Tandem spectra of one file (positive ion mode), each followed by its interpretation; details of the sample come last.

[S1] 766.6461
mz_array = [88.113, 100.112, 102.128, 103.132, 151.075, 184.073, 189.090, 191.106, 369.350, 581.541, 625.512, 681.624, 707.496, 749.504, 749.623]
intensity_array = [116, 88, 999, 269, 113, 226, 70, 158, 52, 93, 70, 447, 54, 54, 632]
Precursor loses NH3 to 749.623. By mass alone: 102.128 C6H16N+, 100.112 C6H14N+, 88.113 C5H14N+. It comes off at 9.4 min.

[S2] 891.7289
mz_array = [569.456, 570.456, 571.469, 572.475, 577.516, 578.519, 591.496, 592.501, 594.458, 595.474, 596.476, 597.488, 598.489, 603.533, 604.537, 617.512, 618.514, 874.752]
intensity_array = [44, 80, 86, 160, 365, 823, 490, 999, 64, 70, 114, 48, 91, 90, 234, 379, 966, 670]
The ion is C57H96NO6+. The selected precursor is its M+1 isotope peak. It comes off at 9.5 min.

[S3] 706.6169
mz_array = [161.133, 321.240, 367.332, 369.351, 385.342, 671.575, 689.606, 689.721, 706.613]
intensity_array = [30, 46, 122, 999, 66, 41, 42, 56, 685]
ann = ["", "", "", "C27H45+", "", "C47H75O2+ loss of H2O + NH3", "", "", "precursor"]
Probably CE 20:4;O, C47H76O3, as [M+NH4]+. A better scan would help confirm this. It comes off at 9.7 min.

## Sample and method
Organism: Homo sapiens
Method: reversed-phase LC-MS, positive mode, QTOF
Treatment: rest
Clinical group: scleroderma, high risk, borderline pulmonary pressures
Material: plasma
Dataset: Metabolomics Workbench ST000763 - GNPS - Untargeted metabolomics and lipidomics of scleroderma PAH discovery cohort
